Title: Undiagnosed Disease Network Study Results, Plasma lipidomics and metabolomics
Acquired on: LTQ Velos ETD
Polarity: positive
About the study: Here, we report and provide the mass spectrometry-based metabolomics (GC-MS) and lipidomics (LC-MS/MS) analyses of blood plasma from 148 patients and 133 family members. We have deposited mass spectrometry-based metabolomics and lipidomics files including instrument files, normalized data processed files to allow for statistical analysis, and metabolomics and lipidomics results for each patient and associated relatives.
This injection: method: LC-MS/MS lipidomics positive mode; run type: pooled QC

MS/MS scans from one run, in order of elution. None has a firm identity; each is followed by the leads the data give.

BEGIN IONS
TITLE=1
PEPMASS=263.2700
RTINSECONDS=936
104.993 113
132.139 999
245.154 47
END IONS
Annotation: Tentative composition C14H35N2O2+.
Peak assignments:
m/z 132.139 C7H18NO+

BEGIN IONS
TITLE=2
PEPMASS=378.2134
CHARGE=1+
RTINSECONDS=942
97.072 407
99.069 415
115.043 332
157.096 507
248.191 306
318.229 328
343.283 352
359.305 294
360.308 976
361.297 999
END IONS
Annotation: Unknown.

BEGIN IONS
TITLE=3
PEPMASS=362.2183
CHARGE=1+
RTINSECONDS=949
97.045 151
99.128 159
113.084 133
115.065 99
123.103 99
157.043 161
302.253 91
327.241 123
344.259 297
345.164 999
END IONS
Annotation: The ion is C17H32NO7+. A better scan would help confirm this. Some main peaks are unassigned, so the spectrum may be mixed.

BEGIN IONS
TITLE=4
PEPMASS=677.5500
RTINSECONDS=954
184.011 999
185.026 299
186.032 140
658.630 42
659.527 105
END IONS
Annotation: Tentative composition C37H76N2O6P+. The selected precursor is its M+2 isotope peak.

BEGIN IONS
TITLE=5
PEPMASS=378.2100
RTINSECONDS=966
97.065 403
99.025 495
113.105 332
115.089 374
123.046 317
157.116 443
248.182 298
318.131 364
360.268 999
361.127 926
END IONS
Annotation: No annotation.

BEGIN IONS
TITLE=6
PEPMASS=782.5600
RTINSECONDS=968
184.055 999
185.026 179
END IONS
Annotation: Tentative composition C44H79NO8P+. The selected precursor is its M+2 isotope peak.

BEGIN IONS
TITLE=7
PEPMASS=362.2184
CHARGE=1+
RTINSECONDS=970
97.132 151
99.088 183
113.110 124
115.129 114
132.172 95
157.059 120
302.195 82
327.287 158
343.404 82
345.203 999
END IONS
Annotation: The ion is C17H32NO7+. A better scan would help confirm this.

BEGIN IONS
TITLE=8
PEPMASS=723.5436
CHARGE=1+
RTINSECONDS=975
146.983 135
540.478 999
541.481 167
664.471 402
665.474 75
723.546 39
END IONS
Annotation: Tentatively the lipid SM 34:2;O2 (C39H77N2O6P, [M+Na]+).
Peak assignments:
m/z 723.546 precursor
m/z 664.471 C36H68NNaO6P+ (C3H9N lost)
m/z 146.983 C2H5NaO4P+

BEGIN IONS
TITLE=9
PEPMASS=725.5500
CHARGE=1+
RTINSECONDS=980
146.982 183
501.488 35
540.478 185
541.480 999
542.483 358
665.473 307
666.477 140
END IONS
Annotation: Tentatively the lipid SM 34:2;O2 (C39H77N2O6P, [M+Na]+). The selected precursor is its M+2 isotope peak.

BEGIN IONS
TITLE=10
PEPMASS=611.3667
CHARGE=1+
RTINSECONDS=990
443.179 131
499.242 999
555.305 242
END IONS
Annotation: Tentative composition C40H52O3P+.
Peak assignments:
m/z 555.305 C36H44O3P+ (C4H8 lost)
m/z 499.242 C32H36O3P+
m/z 443.179 C28H28O3P+
Possible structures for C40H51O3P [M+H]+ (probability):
CC(C)(C)c1ccc(OP(Oc2ccc(-c3ccccc3)cc2)Oc2ccc(C(C)(C)C)cc2C(C)(C)C)c(C(C)(C)C)c1 (in silico), p=0.10
other, p=0.90

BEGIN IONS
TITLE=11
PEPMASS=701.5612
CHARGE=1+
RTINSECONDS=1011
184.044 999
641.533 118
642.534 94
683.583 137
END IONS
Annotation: Tentatively the lipid SM 34:2;O2 (C39H77N2O6P, [M+H]+).

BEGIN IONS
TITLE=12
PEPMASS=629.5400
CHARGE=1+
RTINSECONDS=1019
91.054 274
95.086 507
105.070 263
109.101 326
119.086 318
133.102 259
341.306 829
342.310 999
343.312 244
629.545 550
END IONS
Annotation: Low-mass fragments fit 133.102 C10H13+, 119.086 C9H11+, 109.101 C8H13+, 105.070 C8H9+, 95.086 C7H11+, 91.054 C7H7+.

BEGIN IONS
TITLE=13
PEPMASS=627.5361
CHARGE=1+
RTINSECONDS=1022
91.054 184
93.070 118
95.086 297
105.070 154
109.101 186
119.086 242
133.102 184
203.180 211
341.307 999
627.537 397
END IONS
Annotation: Tentative composition C41H71O4+.
Peak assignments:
m/z 627.537 precursor
m/z 341.307 C21H41O3+
m/z 203.180 C15H23+
m/z 133.102 C10H13+
m/z 119.086 C9H11+
m/z 109.101 C8H13+
m/z 105.070 C8H9+
m/z 95.086 C7H11+
m/z 93.070 C7H9+
m/z 91.054 C7H7+

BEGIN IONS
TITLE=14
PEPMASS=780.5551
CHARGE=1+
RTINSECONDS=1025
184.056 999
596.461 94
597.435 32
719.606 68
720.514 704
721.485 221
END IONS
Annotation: Tentative composition C44H79NO8P+.

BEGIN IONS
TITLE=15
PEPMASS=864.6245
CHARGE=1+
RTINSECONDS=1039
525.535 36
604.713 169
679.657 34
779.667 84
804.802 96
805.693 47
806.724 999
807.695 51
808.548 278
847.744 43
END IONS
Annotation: Tentative composition C46H90NO11S+. A better scan would help confirm this. Some main peaks are unassigned, so the spectrum may be mixed.

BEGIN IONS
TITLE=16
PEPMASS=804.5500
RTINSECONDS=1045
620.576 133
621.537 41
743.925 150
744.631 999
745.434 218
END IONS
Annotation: Tentative composition C44H80NNaO8P+. A better scan would help confirm this. Some main peaks are unassigned, so the spectrum may be mixed.

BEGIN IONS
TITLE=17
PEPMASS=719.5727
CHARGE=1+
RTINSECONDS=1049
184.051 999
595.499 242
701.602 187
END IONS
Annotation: Tentative composition C39H80N2O7P+. A better scan would help confirm this.

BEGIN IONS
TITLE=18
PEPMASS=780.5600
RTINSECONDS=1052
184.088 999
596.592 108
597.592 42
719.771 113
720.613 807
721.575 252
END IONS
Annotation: Tentative composition C44H79NO8P+. Some main peaks are unassigned, so the spectrum may be mixed.

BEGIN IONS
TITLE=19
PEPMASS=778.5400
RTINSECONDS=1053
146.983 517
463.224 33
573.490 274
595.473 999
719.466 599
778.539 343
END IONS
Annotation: Tentative composition C42H78NNaO8P+. Class: Glycerophospholipids.
Peak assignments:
m/z 778.539 precursor
m/z 719.466 C39H69NaO8P+ (C3H9N lost)
m/z 573.490 C37H65O4+
m/z 146.983 C2H5NaO4P+

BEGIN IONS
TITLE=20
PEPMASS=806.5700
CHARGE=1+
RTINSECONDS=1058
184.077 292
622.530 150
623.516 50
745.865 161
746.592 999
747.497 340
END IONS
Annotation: Tentative composition C46H81NO8P+.

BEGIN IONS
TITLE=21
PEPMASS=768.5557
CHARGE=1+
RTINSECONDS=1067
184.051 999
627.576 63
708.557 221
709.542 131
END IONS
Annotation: Tentative composition C43H79NO8P+. A better scan would help confirm this.

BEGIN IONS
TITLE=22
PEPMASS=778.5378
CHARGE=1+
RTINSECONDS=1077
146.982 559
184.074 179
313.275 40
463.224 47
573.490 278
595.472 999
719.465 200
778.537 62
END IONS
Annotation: Tentative composition C42H78NNaO8P+. Class: Glycerophospholipids.
Peak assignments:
m/z 778.537 precursor
m/z 719.465 C39H69NaO8P+ (C3H9N lost)
m/z 573.490 C37H65O4+
m/z 463.224 C23H37NaO6P+
m/z 146.982 C2H5NaO4P+

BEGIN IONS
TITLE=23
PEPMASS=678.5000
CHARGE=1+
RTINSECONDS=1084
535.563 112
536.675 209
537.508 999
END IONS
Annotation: Likely inorganic or metal-containing ion. A better scan would help confirm this.

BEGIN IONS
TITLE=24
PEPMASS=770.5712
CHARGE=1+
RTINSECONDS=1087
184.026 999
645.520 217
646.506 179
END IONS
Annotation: Tentative composition C43H81NO8P+. Some main peaks are unassigned, so the spectrum may be mixed.

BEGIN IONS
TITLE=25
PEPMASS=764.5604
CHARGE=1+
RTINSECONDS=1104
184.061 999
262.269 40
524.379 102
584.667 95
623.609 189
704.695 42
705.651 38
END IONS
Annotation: Tentative composition C44H79NO7P+.
Peak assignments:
m/z 184.061 C8H10NO4+

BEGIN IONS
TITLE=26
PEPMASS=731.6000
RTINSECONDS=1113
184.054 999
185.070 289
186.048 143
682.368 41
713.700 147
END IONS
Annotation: Tentative composition C41H82N2O6P+. The selected precursor is its M+2 isotope peak.

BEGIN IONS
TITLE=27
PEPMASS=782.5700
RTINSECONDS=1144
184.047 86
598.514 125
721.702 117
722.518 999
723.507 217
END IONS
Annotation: Tentative composition C44H81NO8P+. A better scan would help confirm this.

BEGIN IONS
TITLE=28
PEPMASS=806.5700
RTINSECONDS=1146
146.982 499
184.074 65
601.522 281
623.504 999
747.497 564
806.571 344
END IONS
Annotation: Probably PC 36:3, C44H82NO8P, as [M+Na]+.
Peak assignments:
m/z 806.571 precursor
m/z 747.497 C41H73NaO8P+ (C3H9N lost)
m/z 601.522 C39H69O4+
m/z 146.982 C2H5NaO4P+

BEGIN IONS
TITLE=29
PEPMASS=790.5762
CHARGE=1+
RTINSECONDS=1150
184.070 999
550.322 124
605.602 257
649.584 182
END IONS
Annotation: Tentative composition C46H81NO7P+.

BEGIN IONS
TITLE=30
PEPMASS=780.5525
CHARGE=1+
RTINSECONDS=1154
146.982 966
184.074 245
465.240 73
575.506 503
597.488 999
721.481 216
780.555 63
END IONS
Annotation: Likely formula C42H80NO8P ([M+Na]+, ion C42H80NNaO8P+).
Peak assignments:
m/z 780.555 precursor
m/z 721.481 C39H71NaO8P+ (C3H9N lost)
m/z 575.506 C37H67O4+
m/z 465.240 C23H39NaO6P+
m/z 146.982 C2H5NaO4P+

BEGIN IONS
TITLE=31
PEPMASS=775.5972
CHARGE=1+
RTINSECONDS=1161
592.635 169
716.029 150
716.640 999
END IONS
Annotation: Tentative composition C42H84N2O8P+. A better scan would help confirm this. Some main peaks are unassigned, so the spectrum may be mixed.

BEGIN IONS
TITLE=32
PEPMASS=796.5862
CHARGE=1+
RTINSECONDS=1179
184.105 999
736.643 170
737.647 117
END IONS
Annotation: Tentative composition C45H83NO8P+. Some main peaks are unassigned, so the spectrum may be mixed.

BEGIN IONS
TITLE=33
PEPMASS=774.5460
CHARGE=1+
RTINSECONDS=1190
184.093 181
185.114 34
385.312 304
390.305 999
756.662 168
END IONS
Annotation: Tentative composition C45H77NO7P+. A better scan would help confirm this.
Peak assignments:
m/z 385.312 C26H41O2+

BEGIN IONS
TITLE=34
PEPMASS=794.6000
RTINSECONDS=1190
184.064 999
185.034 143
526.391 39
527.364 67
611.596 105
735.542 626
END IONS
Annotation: Tentative composition C46H83NO7P+. The selected precursor is its M+2 isotope peak.
